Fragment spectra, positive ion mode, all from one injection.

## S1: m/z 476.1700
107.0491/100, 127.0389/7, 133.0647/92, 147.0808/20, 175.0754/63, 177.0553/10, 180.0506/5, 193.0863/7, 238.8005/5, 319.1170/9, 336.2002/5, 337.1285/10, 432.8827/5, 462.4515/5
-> Ranked ion formulas (unconfirmed): C27H26NO7+ (85% of fragment height); C19H30N3O9S+ (85% of fragment height). Top candidate: [M+H]+ of C27H25NO7. If C27H26NO7+: assigned ions: 337.1285 C17H21O7+, 319.1170 C17H19O6+, 193.0863 C11H13O3+, 180.0506 C5H10NO6+, 177.0553 C10H9O3+, 175.0754 C11H11O2+, 147.0808 C10H11O+, 133.0647 C9H9O+, 127.0389 C6H7O3+, 107.0491 C7H7O+. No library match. It comes off at 2.3 min.

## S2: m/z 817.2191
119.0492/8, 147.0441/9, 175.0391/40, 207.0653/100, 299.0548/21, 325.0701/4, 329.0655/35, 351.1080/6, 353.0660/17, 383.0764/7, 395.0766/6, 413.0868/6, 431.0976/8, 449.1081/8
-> Tentatively 7-O-(6-sinapoylglucosyl)isoorientin, COc1cc(C=CC(=O)OCC2OC(Oc3cc4oc(-c5ccc(O)c(O)c5)cc(=O)c4c(O)c3C3OC(CO)C(O)C(O)C3O)C(O)C(O)C2O)cc(OC)c1O or a related isomer (C38H40O20, [M+H]+). Class: Flavonoids. (p = 0.53). It comes off at 2.4 min.
Peak assignments: 119.0492 C8H7O+; 147.0441 C9H7O2+; 175.0391 C10H7O3+; 207.0653 C11H11O4+; 299.0548 C16H11O6+; 329.0655 C17H13O7+; 351.1080 C17H19O8+; 353.0660 C19H13O7+; 383.0764 C20H15O8+; 395.0766 C21H15O8+; 413.0868 C21H17O9+; 431.0976 C21H19O10+; 449.1081 C21H21O11+
Chance of each structure for C38H40O20 [M+H]+: 7-O-(6-sinapoylglucosyl)isoorientin, COc1cc(C=CC(=O)OCC2OC(Oc3cc4oc(-c5ccc(O)c(O)c5)cc(=O)c4c(O)c3C3OC(CO)C(O)C(O)C3O)C(O)C(O)C2O)cc(OC)c1O (0.27); other (0.73)

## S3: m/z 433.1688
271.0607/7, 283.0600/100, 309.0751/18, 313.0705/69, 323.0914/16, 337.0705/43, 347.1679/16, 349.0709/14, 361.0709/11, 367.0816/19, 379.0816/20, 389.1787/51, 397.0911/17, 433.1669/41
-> Best ion formula, uncertain: C17H30NaO11+. Much of the strong signal is not assigned to this ion. It comes off at 2.6 min.

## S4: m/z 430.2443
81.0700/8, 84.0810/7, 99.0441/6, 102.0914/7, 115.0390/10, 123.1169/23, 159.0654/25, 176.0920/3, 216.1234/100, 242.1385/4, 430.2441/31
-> [M+H]+ of C21H35NO8, probably COC(=O)CCC(=O)OCCN1C(C)(C)CC(OC(=O)CCC(=O)OC)CC1(C)C. Class: Carboxylic acids and derivatives. (p = 0.78). It comes off at 2.6 min.
Peak assignments: 81.0700 C6H9+; 84.0810 C5H10N+ tetrahydropyridinium (piperidine type); 99.0441 C5H7O2+; 102.0914 C5H12NO+; 115.0390 C5H7O3+ from *C(=O)CCC(=O)OC; 123.1169 C9H15+; 159.0654 C7H11O4+ from *CCOC(=O)CCC(=O)OC; 216.1234 C10H18NO4+; 242.1385 C12H20NO4+; 430.2441 C21H36NO8+ (precursor)
Chance of each structure for C21H35NO8 [M+H]+: COC(=O)CCC(=O)OCCN1C(C)(C)CC(OC(=O)CCC(=O)OC)CC1(C)C (0.78); other (0.22)

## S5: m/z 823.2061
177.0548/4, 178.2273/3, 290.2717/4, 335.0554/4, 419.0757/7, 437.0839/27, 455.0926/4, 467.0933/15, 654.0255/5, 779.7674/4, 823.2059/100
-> Tentatively 6'''-O-Sinapoylsaponarin, COc1cc(C=CC(=O)OCC2OC(Oc3cc4oc(-c5ccc(O)cc5)cc(=O)c4c(O)c3C3OC(CO)C(O)C(O)C3O)C(O)C(O)C2O)cc(OC)c1O or a related isomer (C38H40O19, [M+Na]+). (p = 0.52). It comes off at 2.6 min.
Peak assignments: 177.0548 C10H9O3+; 335.0554 C19H11O6+; 437.0839 C21H18NaO9+; 467.0933 C22H20NaO10+; 823.2059 C38H40NaO19+ (precursor)
Chance of each structure for C38H40O19 [M+Na]+: 6'''-O-Sinapoylsaponarin, COc1cc(C=CC(=O)OCC2OC(Oc3cc4oc(-c5ccc(O)cc5)cc(=O)c4c(O)c3C3OC(CO)C(O)C(O)C3O)C(O)C(O)C2O)cc(OC)c1O (0.08); 2''-O-(6-sinapoylglucosyl)isovitexin, COc1cc(C=CC(=O)OCC2OC(OC3C(c4c(O)cc5oc(-c6ccc(O)cc6)cc(=O)c5c4O)OC(CO)C(O)C3O)C(O)C(O)C2O)cc(OC)c1O (0.06); other (0.86)

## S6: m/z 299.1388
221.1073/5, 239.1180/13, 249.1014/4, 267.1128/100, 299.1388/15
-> Losses from the precursor: CH4O to 267.1128, C2H4O2 to 239.1180. Ranked ion formulas (unconfirmed): C17H19N2O3+ (100% of fragment height). Top candidate: [M+H]+ of C17H18N2O3. If C17H19N2O3+: fragment formulas: 267.1128 C16H15N2O2+, 249.1014 C16H13N2O+, 239.1180 C15H15N2O+, 221.1073 C15H13N2+. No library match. It comes off at 2.3 min.

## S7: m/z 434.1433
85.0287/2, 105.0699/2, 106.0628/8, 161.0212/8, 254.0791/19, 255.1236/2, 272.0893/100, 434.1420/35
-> Losses from the precursor: C6H10O5 to 272.0893, C6H12O6 to 254.0791. Ranked ion formulas (unconfirmed): C14H29NO12P+ (93% of fragment height). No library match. It comes off at 2.2 min.

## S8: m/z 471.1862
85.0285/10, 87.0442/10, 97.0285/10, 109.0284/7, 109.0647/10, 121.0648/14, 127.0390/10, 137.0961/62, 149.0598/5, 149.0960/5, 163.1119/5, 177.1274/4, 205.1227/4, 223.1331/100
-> Best ion formula, uncertain: C22H31O11+. (p = 0.78). It comes off at 2.6 min.
Peak assignments: 85.0285 C4H5O2+; 87.0442 C4H7O2+; 97.0285 C5H5O2+; 109.0284 C6H5O2+; 109.0647 C7H9O+; 121.0648 C8H9O+; 127.0390 C6H7O3+; 137.0961 C9H13O+; 149.0598 C9H9O2+; 149.0960 C10H13O+; 163.1119 C11H15O+; 177.1274 C12H17O+; 205.1227 C13H17O2+; 223.1331 C13H19O3+

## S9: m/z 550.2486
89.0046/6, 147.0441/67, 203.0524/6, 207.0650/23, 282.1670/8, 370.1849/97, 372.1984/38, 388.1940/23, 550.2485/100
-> Ion C22H41NNaO13+, likely [M+Na]+ of C22H41NO13; structure open. This scan alone may not settle the call. (p = 0.70). It comes off at 2.1 min.
Peak assignments: 147.0441 C9H7O2+; 203.0524 C6H12NaO6+; 207.0650 C11H11O4+; 282.1670 C13H25NNaO4+; 370.1849 C16H29NNaO7+; 372.1984 C16H31NNaO7+; 388.1940 C16H31NNaO8+; 550.2485 C22H41NNaO13+ (precursor)

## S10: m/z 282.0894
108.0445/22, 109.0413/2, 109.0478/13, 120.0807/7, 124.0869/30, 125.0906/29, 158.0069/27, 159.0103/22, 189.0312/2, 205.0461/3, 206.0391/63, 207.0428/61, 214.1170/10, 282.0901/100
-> By mass alone: 124.0869 C6H10N3+, 120.0807 C8H10N+, 108.0445 C6H6NO+. No formula scored well. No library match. It comes off at 2.0 min.

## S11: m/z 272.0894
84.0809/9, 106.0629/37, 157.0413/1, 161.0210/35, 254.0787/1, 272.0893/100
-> Ion C13H15NNaO4+, likely [M+Na]+ of C13H15NO4; structure open. (p = 0.78). It comes off at 2.6 min.
Peak assignments: 84.0809 C5H10N+; 106.0629 C5H9NNa+; 161.0210 C7H6NaO3+; 272.0893 C13H15NNaO4+ (precursor)
Chance of each structure for C13H15NO4 [M+Na]+: 1-(3-hydroxybenzoyl)piperidine-2-carboxylic acid, O=C(O)C1CCCCN1C(=O)c1cccc(O)c1 (0.17); other (0.83)

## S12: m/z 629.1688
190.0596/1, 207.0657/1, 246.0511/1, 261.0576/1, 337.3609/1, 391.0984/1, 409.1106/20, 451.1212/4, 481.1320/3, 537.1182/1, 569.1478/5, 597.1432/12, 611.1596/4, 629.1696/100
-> Ion C25H34NaO17+, likely [M+Na]+ of C25H34O17; structure open. (p = 0.74). It comes off at 2.5 min.
Peak assignments: 391.0984 C17H20NaO9+; 409.1106 C17H22NaO10+; 451.1212 C19H24NaO11+; 481.1320 C20H26NaO12+; 569.1478 C23H30NaO15+ (loss of C2H4O2); 597.1432 C24H30NaO16+ (loss of CH4O); 611.1596 C25H32NaO16+ (loss of H2O); 629.1696 C25H34NaO17+ (precursor)

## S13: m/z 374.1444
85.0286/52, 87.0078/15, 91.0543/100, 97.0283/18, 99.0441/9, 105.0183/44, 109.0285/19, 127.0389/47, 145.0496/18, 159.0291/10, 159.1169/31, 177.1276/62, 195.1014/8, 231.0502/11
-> Tentatively O=C(O)CC(=O)OCC1OC(OCc2ccccc2)C(O)C(O)C1O or a related isomer (C16H20O9, [M+NH4]+). (p = 0.64). It comes off at 2.3 min.
Peak assignments: 85.0286 C4H5O2+; 87.0078 C3H3O3+; 91.0543 C7H7+; 97.0283 C5H5O2+; 99.0441 C5H7O2+; 105.0183 C3H5O4+; 109.0285 C6H5O2+; 127.0389 C6H7O3+; 145.0496 C6H9O4+; 159.0291 C6H7O5+; 159.1169 C12H15+; 177.1276 C12H17O+; 195.1014 C11H15O3+; 231.0502 C9H11O7+
Chance of each structure for C16H20O9 [M+NH4]+: O=C(O)CC(=O)OCC1OC(OCc2ccccc2)C(O)C(O)C1O (0.64); other (0.36)

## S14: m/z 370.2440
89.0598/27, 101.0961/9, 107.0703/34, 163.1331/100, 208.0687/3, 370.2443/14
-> Ranked ion formulas (unconfirmed): C16H36NO8+ (93% of fragment height). Top candidate: [M+NH4]+ of C16H32O8. If C16H36NO8+: fragments: 163.1331 C8H19O3+, 107.0703 C4H11O3+, 101.0961 C6H13O+, 89.0598 C4H9O2+. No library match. It comes off at 2.2 min.

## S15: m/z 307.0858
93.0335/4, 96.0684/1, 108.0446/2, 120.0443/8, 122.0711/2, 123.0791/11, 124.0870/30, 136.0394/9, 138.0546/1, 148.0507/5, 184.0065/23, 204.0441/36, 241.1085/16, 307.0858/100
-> [M+H]+ of C13H14N4O3S, probably Cc1cc(C)nc(NS(=O)(=O)c2ccc(NC=O)cc2)n1. Class: Benzene and substituted derivatives. (p = 0.73). It comes off at 2.0 min.
Peak assignments: 93.0335 C6H5O+; 108.0446 C6H6NO+; 120.0443 C7H6NO+ from *c1ccc(NC=O)cc1; 122.0711 C6H8N3+ from *Nc1nc(C)cc(C)n1; 123.0791 C6H9N3+•; 124.0870 C6H10N3+ from *Nc1nc(C)cc(C)n1; 136.0394 C7H6NO2+; 148.0507 C7H6N3O+; 184.0065 C7H6NO3S+ from *S(=O)(=O)c1ccc(NC=O)cc1; 204.0441 C6H10N3O3S+; 241.1085 C13H13N4O+ (loss of H2O2S); 307.0858 C13H15N4O3S+ (precursor)
Chance of each structure for C13H14N4O3S [M+H]+: Cc1cc(C)nc(NS(=O)(=O)c2ccc(NC=O)cc2)n1 (0.73); other (0.27)

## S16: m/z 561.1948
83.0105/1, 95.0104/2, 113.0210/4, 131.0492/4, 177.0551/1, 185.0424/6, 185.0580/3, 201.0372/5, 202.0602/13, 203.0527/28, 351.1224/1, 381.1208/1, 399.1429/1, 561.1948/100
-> Tentatively COc1cc(C(OC2OC(CO)C(O)C(O)C2O)C(CO)Oc2ccc(C=CCO)cc2OC)ccc1O or a related isomer (C26H34O12, [M+Na]+). Class: Organooxygen compounds. (p = 0.53). It comes off at 2.2 min.
Peak assignments: 95.0104 C3H4NaO2+; 113.0210 C3H6NaO3+; 131.0492 C9H7O+; 177.0551 C10H9O3+; 185.0424 C6H10NaO5+; 185.0580 C10H10NaO2+; 201.0372 C6H10NaO6+; 202.0602 C10H11NaO3+•; 203.0527 C6H12NaO6+; 561.1948 C26H34NaO12+ (precursor)
Chance of each structure for C26H34O12 [M+Na]+: COc1cc(C(OC2OC(CO)C(O)C(O)C2O)C(CO)Oc2ccc(C=CCO)cc2OC)ccc1O (0.23); COc1ccc(C(OC2OC(CO)C(O)C(O)C2O)C(CO)Oc2ccc(C=CCO)cc2OC)cc1O (0.10); Citrusin A, COc1cc(C=CCO)ccc1OC(CO)C(O)c1ccc(OC2OC(CO)C(O)C(O)C2O)c(OC)c1 (0.06); COc1cc(C(O)C(COC2OC(CO)C(O)C(O)C2O)Oc2ccc(C=CCO)cc2OC)ccc1O (0.05); other (0.56)

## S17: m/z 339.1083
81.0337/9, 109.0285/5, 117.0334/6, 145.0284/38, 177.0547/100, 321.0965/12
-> Tentatively HY-N2723, COc1cc(C=CC(=O)OCC2OC(O)C(O)C(O)C2O)ccc1O or a related isomer (C16H20O9, [M+H-H2O]+). Class: Cinnamic acids and derivatives. (p = 0.51). It comes off at 2.1 min.
Peak assignments: 81.0337 C5H5O+; 109.0285 C6H5O2+; 117.0334 C8H5O+; 145.0284 C9H5O2+; 177.0547 C10H9O3+; 321.0965 C16H17O7+ (loss of H2O)
Chance of each structure for C16H20O9 [M+H-H2O]+: HY-N2723, COc1cc(C=CC(=O)OCC2OC(O)C(O)C(O)C2O)ccc1O (0.10); Feruloyl Hexoside, COc1cc(C=CC(=O)OC2OC(CO)C(O)C(O)C2O)ccc1O (0.10); other (0.80)

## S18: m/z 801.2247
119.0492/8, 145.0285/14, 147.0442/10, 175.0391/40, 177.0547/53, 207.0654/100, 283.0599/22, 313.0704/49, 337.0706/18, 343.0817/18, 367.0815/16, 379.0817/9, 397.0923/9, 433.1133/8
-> Tentatively 6'''-O-Sinapoylsaponarin, COc1cc(C=CC(=O)OCC2OC(Oc3cc4oc(-c5ccc(O)cc5)cc(=O)c4c(O)c3C3OC(CO)C(O)C(O)C3O)C(O)C(O)C2O)cc(OC)c1O or a related isomer (C38H40O19, [M+H]+). (p = 0.52). It comes off at 2.6 min.
Peak assignments: 119.0492 C8H7O+; 145.0285 C9H5O2+; 147.0442 C9H7O2+; 175.0391 C10H7O3+; 177.0547 C10H9O3+; 207.0654 C11H11O4+; 283.0599 C16H11O5+; 313.0704 C17H13O6+; 337.0706 C19H13O6+; 343.0817 C18H15O7+; 367.0815 C20H15O7+; 379.0817 C21H15O7+; 397.0923 C21H17O8+; 433.1133 C21H21O10+
Chance of each structure for C38H40O19 [M+H]+: 6'''-O-Sinapoylsaponarin, COc1cc(C=CC(=O)OCC2OC(Oc3cc4oc(-c5ccc(O)cc5)cc(=O)c4c(O)c3C3OC(CO)C(O)C(O)C3O)C(O)C(O)C2O)cc(OC)c1O (0.15); 2''-O-(6-sinapoylglucosyl)isovitexin, COc1cc(C=CC(=O)OCC2OC(OC3C(c4c(O)cc5oc(-c6ccc(O)cc6)cc(=O)c5c4O)OC(CO)C(O)C3O)C(O)C(O)C2O)cc(OC)c1O (0.09); other (0.76)

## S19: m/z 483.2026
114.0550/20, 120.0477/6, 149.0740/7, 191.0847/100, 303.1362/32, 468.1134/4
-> Best ion formula, uncertain: C19H36N3O7S2+. The selected precursor is its M+1 isotope peak. (p = 0.65). It comes off at 1.9 min.

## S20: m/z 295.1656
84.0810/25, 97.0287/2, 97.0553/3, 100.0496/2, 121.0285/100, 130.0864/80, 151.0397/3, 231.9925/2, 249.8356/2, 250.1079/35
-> Losses from the precursor: C2H7N to 250.1079. Ranked ion formulas (unconfirmed): C15H23N2O4+ (85% of fragment height). Top candidate: [M+H]+ of C15H22N2O4. If C15H23N2O4+: peaks explained: 250.1079 C13H16NO4+, 130.0864 C6H12NO2+, 121.0285 C7H5O2+, 84.0810 C5H10N+. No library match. It comes off at 2.6 min.

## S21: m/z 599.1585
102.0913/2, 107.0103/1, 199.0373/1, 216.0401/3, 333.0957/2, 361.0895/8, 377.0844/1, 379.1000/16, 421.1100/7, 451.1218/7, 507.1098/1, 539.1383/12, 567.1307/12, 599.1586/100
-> Ion C24H32NaO16+, likely [M+Na]+ of C24H32O16; structure open. (p = 0.86). It comes off at 2.3 min.
Peak assignments: 107.0103 C4H4NaO2+; 199.0373 C10H8NaO3+; 216.0401 C10H9NaO4+•; 361.0895 C16H18NaO8+; 377.0844 C16H18NaO9+; 379.1000 C16H20NaO9+; 421.1100 C18H22NaO10+; 507.1098 C21H24NaO13+ (loss of C3H8O3); 539.1383 C22H28NaO14+ (loss of C2H4O2); 567.1307 C23H28NaO15+ (loss of CH4O); 599.1586 C24H32NaO16+ (precursor)

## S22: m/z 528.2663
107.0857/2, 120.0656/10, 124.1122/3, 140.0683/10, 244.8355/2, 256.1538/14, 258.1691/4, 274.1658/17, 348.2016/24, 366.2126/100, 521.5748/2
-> Ion C22H42NO13+, likely [M+H]+ of C22H41NO13; structure open. (p = 0.85). It comes off at 2.1 min.
Peak assignments: 120.0656 C4H10NO3+; 256.1538 C13H22NO4+; 258.1691 C13H24NO4+; 274.1658 C13H24NO5+; 348.2016 C16H30NO7+; 366.2126 C16H32NO8+

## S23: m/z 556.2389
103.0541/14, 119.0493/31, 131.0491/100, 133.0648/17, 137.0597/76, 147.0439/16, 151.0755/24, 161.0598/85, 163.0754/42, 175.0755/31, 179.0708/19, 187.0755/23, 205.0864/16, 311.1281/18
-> Tentatively COc1cc(C(OC2OC(CO)C(O)C(O)C2O)C(CO)Oc2ccc(C=CCO)cc2OC)ccc1O or a related isomer (C26H34O12, [M+NH4]+). (p = 0.53). It comes off at 2.0 min.
Peak assignments: 103.0541 C8H7+; 119.0493 C8H7O+; 131.0491 C9H7O+; 133.0648 C9H9O+; 137.0597 C8H9O2+; 147.0439 C9H7O2+; 151.0755 C9H11O2+; 161.0598 C10H9O2+; 163.0754 C10H11O2+; 175.0755 C11H11O2+; 179.0708 C10H11O3+; 187.0755 C12H11O2+; 205.0864 C12H13O3+
Chance of each structure for C26H34O12 [M+NH4]+: Citrusin A, COc1cc(C=CCO)ccc1OC(CO)C(O)c1ccc(OC2OC(CO)C(O)C(O)C2O)c(OC)c1 (0.30); COc1ccc(C(OC2OC(CO)C(O)C(O)C2O)C(CO)Oc2ccc(C=CCO)cc2OC)cc1O (0.13); COc1cc(C(OC2OC(CO)C(O)C(O)C2O)C(CO)Oc2ccc(C=CCO)cc2OC)ccc1O (0.11); COc1cc(C(O)C(CO)Oc2ccc(C=CCOC3OC(CO)C(O)C(O)C3O)cc2OC)ccc1O (0.07); COc1cc(C(O)C(COC2OC(CO)C(O)C(O)C2O)Oc2ccc(C=CCO)cc2OC)ccc1O (0.07); other (0.32)

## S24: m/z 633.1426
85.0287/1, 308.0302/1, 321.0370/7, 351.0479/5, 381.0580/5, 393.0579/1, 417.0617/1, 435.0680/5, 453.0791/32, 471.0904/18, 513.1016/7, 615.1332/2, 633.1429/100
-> Tentatively Lutonarin, O=c1cc(-c2ccc(O)c(O)c2)oc2cc(OC3OC(CO)C(O)C(O)C3O)c(C3OC(CO)C(O)C(O)C3O)c(O)c12 or a related isomer (C27H30O16, [M+Na]+). Class: Flavonoids. (p = 0.53). It comes off at 2.2 min.
Peak assignments: 321.0370 C16H10NaO6+; 351.0479 C17H12NaO7+; 381.0580 C18H14NaO8+; 435.0680 C21H16NaO9+; 453.0791 C21H18NaO10+; 471.0904 C21H20NaO11+; 615.1332 C27H28NaO15+ (loss of H2O); 633.1429 C27H30NaO16+ (precursor)
Chance of each structure for C27H30O16 [M+Na]+: Lutonarin, O=c1cc(-c2ccc(O)c(O)c2)oc2cc(OC3OC(CO)C(O)C(O)C3O)c(C3OC(CO)C(O)C(O)C3O)c(O)c12 (0.20); Meloside L, O=c1cc(-c2ccc(O)c(O)c2)oc2cc(O)c(C3OC(CO)C(O)C(O)C3OC3OC(CO)C(O)C(O)C3O)c(O)c12 (0.06); 2''-O-Galactopyranosylorientin, O=c1cc(-c2ccc(O)c(O)c2)oc2c(C3OC(CO)C(O)C(O)C3OC3OC(CO)C(O)C(O)C3O)c(O)cc(O)c12 (0.04); other (0.70)

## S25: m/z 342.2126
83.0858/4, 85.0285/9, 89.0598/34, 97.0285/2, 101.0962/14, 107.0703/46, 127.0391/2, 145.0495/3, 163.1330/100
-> Likely CCCCOCCOCCOC1OC(CO)C(O)C(O)C1O or a close isomer (C14H28O8, [M+NH4]+). Class: Organooxygen compounds. (p = 0.74). It comes off at 2.2 min.
Peak assignments: 85.0285 C4H5O2+; 89.0598 C4H9O2+; 101.0962 C6H13O+; 107.0703 C4H11O3+; 163.1330 C8H19O3+
Chance of each structure for C14H28O8 [M+NH4]+: CCCCOCCOCCOC1OC(CO)C(O)C(O)C1O (0.74); other (0.26)

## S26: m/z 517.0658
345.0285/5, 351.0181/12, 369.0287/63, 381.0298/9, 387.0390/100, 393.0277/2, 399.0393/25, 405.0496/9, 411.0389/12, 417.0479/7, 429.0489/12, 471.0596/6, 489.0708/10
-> Losses from the precursor: CO to 489.0708. Ranked ion formulas (unconfirmed): C14H22NaO19+ (100% of fragment height). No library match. It comes off at 2.5 min.

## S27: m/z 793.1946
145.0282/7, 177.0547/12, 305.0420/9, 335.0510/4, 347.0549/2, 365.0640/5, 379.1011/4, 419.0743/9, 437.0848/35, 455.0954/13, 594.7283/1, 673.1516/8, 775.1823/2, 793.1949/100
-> Tentatively 6'''-Feruloylsaponarin, COc1cc(C=CC(=O)OCC2OC(Oc3cc4oc(-c5ccc(O)cc5)cc(=O)c4c(O)c3C3OC(CO)C(O)C(O)C3O)C(O)C(O)C2O)ccc1O or a related isomer (C37H38O18, [M+Na]+). Class: Flavonoids. (p = 0.53). It comes off at 2.7 min.
Peak assignments: 145.0282 C9H5O2+; 177.0547 C10H9O3+; 305.0420 C16H10NaO5+; 347.0549 C20H11O6+; 365.0640 C18H14NaO7+; 419.0743 C21H16NaO8+; 437.0848 C21H18NaO9+; 673.1516 C33H30NaO14+; 775.1823 C37H36NaO17+ (loss of H2O); 793.1949 C37H38NaO18+ (precursor)
Chance of each structure for C37H38O18 [M+Na]+: 2''-O-(6-feruloylglucosyl)isovitexin, COc1cc(C=CC(=O)OCC2OC(OC3C(c4c(O)cc5oc(-c6ccc(O)cc6)cc(=O)c5c4O)OC(CO)C(O)C3O)C(O)C(O)C2O)ccc1O (0.27); 6'''-Feruloylsaponarin, COc1cc(C=CC(=O)OCC2OC(Oc3cc4oc(-c5ccc(O)cc5)cc(=O)c4c(O)c3C3OC(CO)C(O)C(O)C3O)C(O)C(O)C2O)ccc1O (0.12); other (0.61)

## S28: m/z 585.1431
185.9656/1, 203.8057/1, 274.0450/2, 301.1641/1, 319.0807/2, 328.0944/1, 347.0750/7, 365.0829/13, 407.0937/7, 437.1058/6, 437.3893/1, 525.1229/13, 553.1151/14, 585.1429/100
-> Best ion formula, uncertain: C23H30NaO16+. (p = 0.58). It comes off at 1.9 min.
Peak assignments: 274.0450 C12H11NaO6+•; 301.1641 C15H25O6+; 319.0807 C16H15O7+; 365.0829 C15H18NaO9+; 407.0937 C17H20NaO10+; 437.1058 C18H22NaO11+; 525.1229 C21H26NaO14+ (loss of C2H4O2); 553.1151 C22H26NaO15+ (loss of CH4O); 585.1429 C23H30NaO16+ (precursor)

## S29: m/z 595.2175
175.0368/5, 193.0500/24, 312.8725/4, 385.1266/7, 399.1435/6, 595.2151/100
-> Ion C30H36NaO11+, likely [M+Na]+ of C30H36O11; structure open. This scan alone may not settle the call. (p = 0.82). It comes off at 2.6 min.
Peak assignments: 175.0368 C8H8NaO3+; 193.0500 C10H9O4+; 385.1266 C19H22NaO7+; 595.2151 C30H36NaO11+ (precursor)
Chance of each structure for C30H36O11 [M+Na]+: COc1cc(C(O)C(CO)Oc2ccc(C(O)C(CO)Oc3ccc(C=CCO)cc3OC)cc2OC)ccc1O (in silico) (0.10); COc1cc(C(O)C(CO)Oc2c(OC)cc(C3Oc4c(O)cc(CCCO)cc4C3CO)cc2OC)ccc1O (in silico) (0.05); COc1cc(C(O)C(CO)Oc2ccc(C3OC(c4ccc(O)c(OC)c4)C(CO)C3CO)cc2OC)ccc1O (0.03); other (0.82)

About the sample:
Species: Cucumis melo (melon)
Acquired on: Q Exactive
Treatment: untreated control
Time: 5 days
Material: leaves
Dataset: bacterized leaves
